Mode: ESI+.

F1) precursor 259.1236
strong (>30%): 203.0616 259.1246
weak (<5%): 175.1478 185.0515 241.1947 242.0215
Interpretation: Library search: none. Formula candidates: C17H20Cl+, score 0.64. If C17H20Cl+: main product ions: 203.0616 C13H12Cl+, 175.1478 C13H19+. Neutral losses: C4H8 to 203.0616. Observed at 457 s.

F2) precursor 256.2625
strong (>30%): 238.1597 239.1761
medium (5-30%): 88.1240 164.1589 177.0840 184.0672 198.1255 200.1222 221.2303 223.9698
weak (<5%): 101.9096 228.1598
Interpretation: Best ion formula, uncertain: C16H34NO+. A better scan would help confirm this. Some main peaks are unassigned, so the spectrum may be mixed. Observed at 460 s.

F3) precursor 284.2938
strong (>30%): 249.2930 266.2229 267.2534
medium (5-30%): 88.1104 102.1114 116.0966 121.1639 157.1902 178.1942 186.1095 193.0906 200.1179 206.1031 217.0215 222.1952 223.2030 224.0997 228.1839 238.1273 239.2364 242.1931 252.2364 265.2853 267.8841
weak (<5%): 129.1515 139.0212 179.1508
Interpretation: Best ion formula, uncertain: C18H38NO+. Some main peaks are unassigned, so the spectrum may be mixed. Observed at 475 s.

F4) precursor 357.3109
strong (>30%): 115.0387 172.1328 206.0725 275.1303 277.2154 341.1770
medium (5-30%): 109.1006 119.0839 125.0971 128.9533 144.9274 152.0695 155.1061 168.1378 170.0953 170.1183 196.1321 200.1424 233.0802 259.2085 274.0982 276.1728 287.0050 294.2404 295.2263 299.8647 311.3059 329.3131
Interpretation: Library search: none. Formula: undetermined. By mass alone: 115.0387 C5H7O3+, 109.1006 C8H13+. Observed at 482 s.

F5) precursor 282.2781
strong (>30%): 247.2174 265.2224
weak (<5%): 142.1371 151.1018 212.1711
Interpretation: Composition C18H36NO+; not identified further. A better scan would help confirm this. Some main peaks are unassigned, so the spectrum may be mixed. Observed at 484 s.

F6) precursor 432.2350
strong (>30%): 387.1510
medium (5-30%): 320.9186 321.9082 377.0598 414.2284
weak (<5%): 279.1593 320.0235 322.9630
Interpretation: Best ion formula, uncertain: C24H34NO6+. A better scan would help confirm this. Some main peaks are unassigned, so the spectrum may be mixed. Observed at 491 s.

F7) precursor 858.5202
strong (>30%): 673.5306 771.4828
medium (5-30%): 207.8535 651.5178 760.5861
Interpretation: C46H78NNaO10P+; most likely C46H78NO10P as [M+Na]+. No structure assigned. Likely class: Glycerophospholipids. A better scan would help confirm this. Observed at 504 s.

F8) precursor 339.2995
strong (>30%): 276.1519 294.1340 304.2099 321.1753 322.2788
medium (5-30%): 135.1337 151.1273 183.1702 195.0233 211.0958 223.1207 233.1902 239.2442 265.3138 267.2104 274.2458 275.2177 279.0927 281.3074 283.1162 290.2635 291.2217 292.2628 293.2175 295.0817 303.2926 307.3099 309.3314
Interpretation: Best ion formula, uncertain: C20H39N2O2+. A better scan would help confirm this. Some main peaks are unassigned, so the spectrum may be mixed. Observed at 509 s.

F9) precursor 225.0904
strong (>30%): 197.0956 [C14H13O+ (loss of CO)] 225.0902 [precursor]
medium (5-30%): 105.0333 [C7H5O+ (loss of C8H8O)] 165.0695 [C13H9+ (loss of C2H4O2)] 166.9569 208.0598
Interpretation: Tentatively methyl 2-hydroxy-2,2-diphenylacetate, COC(=O)C(O)(c1ccccc1)c1ccccc1 (C15H14O3, [M+H-H2O]+). Observed at 512 s.
Structure candidates for C15H14O3 [M+H-H2O]+, most likely first: 0.51 methyl 2-hydroxy-2,2-diphenylacetate, COC(=O)C(O)(c1ccccc1)c1ccccc1 | 0.49 something else

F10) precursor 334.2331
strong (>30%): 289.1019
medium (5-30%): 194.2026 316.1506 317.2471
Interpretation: Composition C18H33NNaO3+; not identified further. This ion alone may not settle the call. Some main peaks are unassigned, so the spectrum may be mixed. Observed at 516 s.

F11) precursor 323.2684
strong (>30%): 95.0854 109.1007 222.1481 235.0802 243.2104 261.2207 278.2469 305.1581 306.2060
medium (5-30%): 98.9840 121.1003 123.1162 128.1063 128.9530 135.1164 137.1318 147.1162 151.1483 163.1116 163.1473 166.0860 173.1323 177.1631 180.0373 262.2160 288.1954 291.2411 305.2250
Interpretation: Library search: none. Formula: undetermined. Neutral losses: CH3NO to 278.2469. By mass alone: 163.1473 C12H19+, 163.1116 C11H15O+, 151.1483 C11H19+, 147.1162 C11H15+, 137.1318 C10H17+, 135.1164 C10H15+, 123.1162 C9H15+, 121.1003 C9H13+, 109.1007 C8H13+, 95.0854 C7H11+. Observed at 518 s.

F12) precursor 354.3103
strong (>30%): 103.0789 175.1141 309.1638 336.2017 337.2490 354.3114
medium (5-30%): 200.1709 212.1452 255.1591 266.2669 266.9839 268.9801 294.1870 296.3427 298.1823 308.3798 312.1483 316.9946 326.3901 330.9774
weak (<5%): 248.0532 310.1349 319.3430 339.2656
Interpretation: Likely siloxane background ion. A better scan would help confirm this. Observed at 525 s.

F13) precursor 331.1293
strong (>30%): 175.0153 [C6H8O4P+ (loss of C9H16O2)] 331.1299 [precursor]
medium (5-30%): 101.0597 [C5H9O2+] 227.0464 [C10H12O4P+ (loss of C5H12O2)] 231.0777 [C10H16O4P+ (loss of C5H8O2)] 275.0675 [C11H16O6P+ (loss of C4H8)]
Interpretation: Best ion formula, uncertain: C15H24O6P+. Observed at 531 s.
Structure candidates for C15H23O6P [M+H]+, most likely first: 0.15 CCCCOP(=O)(OCC1(CO)COC1)Oc1ccccc1 (in silico) | 0.85 something else

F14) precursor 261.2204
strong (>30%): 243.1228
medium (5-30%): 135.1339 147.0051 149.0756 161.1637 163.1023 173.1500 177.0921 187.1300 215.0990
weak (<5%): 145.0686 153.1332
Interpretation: Composition C18H29O+; not identified further. A better scan would help confirm this. Some main peaks are unassigned, so the spectrum may be mixed. Observed at 534 s.

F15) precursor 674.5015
strong (>30%): 117.0908 [C6H13O2+] 175.1324 [C9H19O3+]
medium (5-30%): 115.0751 [C6H11O2+] 233.1727
weak (<5%): 99.0805 [C6H11O+]
Interpretation: [M+NH4]+ of C33H68O12, probably PPG (11), CC(O)COC(C)COC(C)COC(C)COC(C)COC(C)COC(C)COC(C)COC(C)COC(C)COC(C)CO. Likely class: Organooxygen compounds. Observed at 538 s.
Structure candidates for C33H68O12 [M+NH4]+, most likely first: 0.71 PPG (11), CC(O)COC(C)COC(C)COC(C)COC(C)COC(C)COC(C)COC(C)COC(C)COC(C)COC(C)CO | 0.29 something else

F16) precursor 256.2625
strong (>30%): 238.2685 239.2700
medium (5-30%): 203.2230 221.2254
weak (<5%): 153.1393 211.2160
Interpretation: Best ion formula, uncertain: C16H34NO+. A better scan would help confirm this. Some main peaks are unassigned, so the spectrum may be mixed. Observed at 544 s.

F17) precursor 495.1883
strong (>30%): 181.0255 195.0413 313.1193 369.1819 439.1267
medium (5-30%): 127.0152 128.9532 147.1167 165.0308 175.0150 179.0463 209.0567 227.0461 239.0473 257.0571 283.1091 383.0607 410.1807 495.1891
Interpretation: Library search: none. Formula candidates: C21H37O9P2+, score 0.65. The first would be C21H36O9P2 as [M+H]+. If C21H37O9P2+: assigned ions: 439.1267 C17H29O9P2+, 369.1819 C19H30O5P+, 313.1193 C15H22O5P+, 283.1091 C14H20O4P+, 257.0571 C11H14O5P+, 239.0473 C11H12O4P+, 227.0461 C10H12O4P+, 209.0567 C7H14O5P+, 195.0413 C6H12O5P+, 181.0255 C5H10O5P+, 179.0463 C6H12O4P+, 175.0150 C6H8O4P+, 165.0308 C5H10O4P+, 147.1167 C11H15+, 127.0152 C2H8O4P+. Neutral losses: C4H8 to 439.1267. Observed at 544 s.

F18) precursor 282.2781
strong (>30%): 247.2414 [C18H31+ (loss of H2O + NH3)] 265.2520 [C18H33O+ (loss of NH3)] 282.2785 [precursor]
medium (5-30%): 95.0854 [C7H11+ (loss of C11H25NO)] 97.0647 [C6H9O+ (loss of C12H27N)] 97.1010 [C7H13+ (loss of C11H23NO)] 100.0755 [C5H10NO+ (loss of C13H26)] 107.0853 [C8H11+ (loss of C10H25NO)] 109.1009 [C8H13+ (loss of C10H23NO)] 111.0802 [C7H11O+ (loss of C11H25N)] 111.1167 [C8H15+ (loss of C10H21NO)] 114.0911 [C6H12NO+ (loss of C12H24)] 121.1009 [C9H13+ (loss of C9H23NO)] 123.1165 [C9H15+ (loss of C9H21NO)] 125.0957 [C8H13O+ (loss of C10H23N)] 128.1067 [C7H14NO+ (loss of C11H22)] 135.1165 [C10H15+ (loss of C8H21NO)] 139.1113 [C9H15O+ (loss of C9H21N)] 142.1223 [C8H16NO+ (loss of C10H20)] 149.1322 [C11H17+ (loss of C7H19NO)] 153.1269 [C10H17O+ (loss of C8H19N)] 156.1381 [C9H18NO+ (loss of C9H18)] 163.1477 177.1633 191.1789
weak (<5%): 137.1321 [C10H17+ (loss of C8H19NO)] 170.1534 [C10H20NO+ (loss of C8H16)] 184.1691 [C11H22NO+ (loss of C7H14)]
Interpretation: Tentatively the lipid FA 18:1 amide (C18H35NO, [M+H]+). Observed at 550 s.

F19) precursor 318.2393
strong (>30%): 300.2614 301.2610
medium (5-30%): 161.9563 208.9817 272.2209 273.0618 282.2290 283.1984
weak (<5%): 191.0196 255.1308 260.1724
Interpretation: Composition C18H33NNaO2+; not identified further. This ion alone may not settle the call. Some main peaks are unassigned, so the spectrum may be mixed. Observed at 561 s.

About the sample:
Sample origin: Mus musculus
MS platform: LTQ Orbitrap Velos
Study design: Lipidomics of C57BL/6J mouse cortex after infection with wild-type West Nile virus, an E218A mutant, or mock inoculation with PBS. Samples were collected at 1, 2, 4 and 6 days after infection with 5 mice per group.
Treatment: mock (PBS)
Extract: MPLEx chloroform/methanol, lipid phase
Strain: C57BL/6J
Material: brain cortex
Time: 1 days
Method: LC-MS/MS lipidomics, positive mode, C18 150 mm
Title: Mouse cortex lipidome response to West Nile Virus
